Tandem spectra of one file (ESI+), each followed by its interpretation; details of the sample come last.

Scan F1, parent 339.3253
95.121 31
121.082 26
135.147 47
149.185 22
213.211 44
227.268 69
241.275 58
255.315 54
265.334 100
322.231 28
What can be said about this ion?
Ion formula C22H43O2+; adduct and structure open. A better scan would help confirm this. Some main peaks are unassigned, so the spectrum may be mixed. Retention time: 44.2 min.

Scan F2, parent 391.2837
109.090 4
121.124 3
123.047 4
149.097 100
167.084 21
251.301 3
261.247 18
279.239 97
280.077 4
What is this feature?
Tentative composition C24H39O4+. Some main peaks are unassigned, so the spectrum may be mixed. Retention time: 44.2 min.

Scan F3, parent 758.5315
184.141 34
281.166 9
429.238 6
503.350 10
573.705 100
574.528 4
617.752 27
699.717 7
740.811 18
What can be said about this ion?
Tentative composition C41H77NO9P+. Some main peaks are unassigned, so the spectrum may be mixed. Retention time: 44.3 min.

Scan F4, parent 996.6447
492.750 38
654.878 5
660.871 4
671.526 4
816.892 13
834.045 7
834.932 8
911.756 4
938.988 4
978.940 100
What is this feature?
Tentative composition C50H94NO18+. Another ion of the same compound would help confirm this. Some main peaks are unassigned, so the spectrum may be mixed. Retention time: 44.3 min.

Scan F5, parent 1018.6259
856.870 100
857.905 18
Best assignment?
Tentative composition C50H93NNaO18+. A better scan would help confirm this. Retention time: 44.3 min.

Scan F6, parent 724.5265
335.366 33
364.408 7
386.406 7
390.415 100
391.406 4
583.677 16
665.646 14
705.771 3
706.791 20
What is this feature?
Tentative composition C41H75NO7P+. Some main peaks are unassigned, so the spectrum may be mixed. Retention time: 44.3 min.

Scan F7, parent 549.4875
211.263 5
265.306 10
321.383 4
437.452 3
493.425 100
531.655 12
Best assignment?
Ion C35H65O4+, likely [M+H-H2O]+ of C35H66O5; structure open. A better scan would help confirm this. Estimated probability 0.85. Retention time: 44.4 min.
Peaks: 493.425 C31H57O4+ loss of C4H8

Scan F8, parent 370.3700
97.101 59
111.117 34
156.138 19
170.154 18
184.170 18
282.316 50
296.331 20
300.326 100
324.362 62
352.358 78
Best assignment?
Fragments with one fitting formula: 111.117 C8H15+, 97.101 C7H13+. Retention time: 44.4 min.

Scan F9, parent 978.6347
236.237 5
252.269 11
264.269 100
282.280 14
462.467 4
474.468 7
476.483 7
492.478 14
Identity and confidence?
[M+H-H2O]+ of C50H93NO18; a weak lead is iGb3Cer d18:1/14:0, CCCCCCCCCCCCCC=CC(O)C(COC1OC(CO)C(OC2OC(CO)C(O)C(OC3OC(CO)C(O)C(O)C3O)C2O)C(O)C1O)NC(=O)CCCCCCCCCCCCC or something close to it. Class: Sphingolipids. Estimated probability 0.53. Retention time: 44.5 min.
Peaks: 236.237 C16H30N+; 252.269 C17H34N+; 264.269 C18H34N+; 282.280 C18H36NO+; 474.468 C32H60NO+; 476.483 C32H62NO+; 492.478 C32H62NO2+
Chance of each structure for C50H93NO18 [M+H-H2O]+: 0.24 CCCCCCCCCCCCCC=CC(O)C(COC1OC(CO)C(OC2OC(CO)C(OC3OC(CO)C(O)C(O)C3O)C(O)C2O)C(O)C1O)NC(=O)CCCCCCCCCCCCC; 0.14 iGb3Cer d18:1/14:0, CCCCCCCCCCCCCC=CC(O)C(COC1OC(CO)C(OC2OC(CO)C(O)C(OC3OC(CO)C(O)C(O)C3O)C2O)C(O)C1O)NC(=O)CCCCCCCCCCCCC; 0.62 none of these

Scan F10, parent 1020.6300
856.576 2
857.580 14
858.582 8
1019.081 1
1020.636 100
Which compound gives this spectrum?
Tentative composition C50H93NNaO18+. The selected precursor is its M+2 isotope peak. Estimated probability 0.61. Retention time: 44.5 min.

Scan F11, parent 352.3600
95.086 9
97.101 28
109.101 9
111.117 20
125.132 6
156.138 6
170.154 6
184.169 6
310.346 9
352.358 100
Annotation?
[M+H]+ of C23H45NO; a weak lead is amylamine-C18:1, CCCCCCCCC=CCCCCCCCC(=O)NCCCCC or something close to it. Estimated probability 0.52. Retention time: 44.5 min.
Peaks: 95.086 C7H11+; 97.101 C7H13+; 109.101 C8H13+; 111.117 C8H15+; 125.132 C9H17+; 156.138 C9H18NO+; 170.154 C10H20NO+; 184.169 C11H22NO+; 310.346 C21H44N+ loss of C2H2O; 352.358 C23H46NO+ (precursor)

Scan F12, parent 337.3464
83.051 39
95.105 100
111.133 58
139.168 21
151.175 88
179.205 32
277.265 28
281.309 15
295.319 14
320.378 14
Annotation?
Ion formula C23H45O+; adduct and structure open. A better scan would help confirm this. Some main peaks are unassigned, so the spectrum may be mixed. Retention time: 44.6 min.

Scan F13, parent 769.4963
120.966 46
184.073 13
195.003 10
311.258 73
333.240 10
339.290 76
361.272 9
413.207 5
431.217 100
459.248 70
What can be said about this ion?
Tentative composition C40H75NaO10P+. Class: Glycerophospholipids. Estimated probability 0.69. Retention time: 44.6 min.
Peaks: 184.073 C9H12O4+•; 195.003 C3H9NaO6P+; 311.258 C19H35O3+; 339.290 C21H39O3+

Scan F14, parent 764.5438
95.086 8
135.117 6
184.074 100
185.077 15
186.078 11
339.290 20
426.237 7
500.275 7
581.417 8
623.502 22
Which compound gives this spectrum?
Tentative composition C40H79NO10P+. Class: Glycerophospholipids. Estimated probability 0.53. Retention time: 44.6 min.
Peaks: 95.086 C7H11+; 135.117 C10H15+; 184.074 C5H15NO4P+; 339.290 C21H39O3+; 581.417 C30H62O8P+; 623.502 C34H72O7P+

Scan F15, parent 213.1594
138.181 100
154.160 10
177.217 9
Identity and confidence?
Tentative composition C11H21N2O2+. Some main peaks are unassigned, so the spectrum may be mixed. Retention time: 44.6 min.

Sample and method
Species: Homo sapiens
Acquired on: LTQ Orbitrap Velos
Treatment: mock infection
Material: primary human airway epithelial cells
Method: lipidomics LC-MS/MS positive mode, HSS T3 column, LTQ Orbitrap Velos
Time: 24 h
Project: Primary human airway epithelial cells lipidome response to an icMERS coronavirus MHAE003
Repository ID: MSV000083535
